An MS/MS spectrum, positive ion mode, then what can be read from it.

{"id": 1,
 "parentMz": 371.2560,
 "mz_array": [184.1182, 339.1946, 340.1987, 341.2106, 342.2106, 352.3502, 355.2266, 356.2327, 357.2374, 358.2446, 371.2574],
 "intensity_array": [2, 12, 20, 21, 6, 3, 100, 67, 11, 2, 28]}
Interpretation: Formula candidates: C19H35N2O5+ (43% of fragment height). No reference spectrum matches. Retention 530 s.

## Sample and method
Organism or sample type: Rhizoctonia solani
Mass spectrometer: Xevo G2 Q-Tof
Preparation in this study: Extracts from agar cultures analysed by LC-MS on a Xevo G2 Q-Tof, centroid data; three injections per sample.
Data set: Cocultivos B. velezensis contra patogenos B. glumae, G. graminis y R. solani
Tags: coculture
Repository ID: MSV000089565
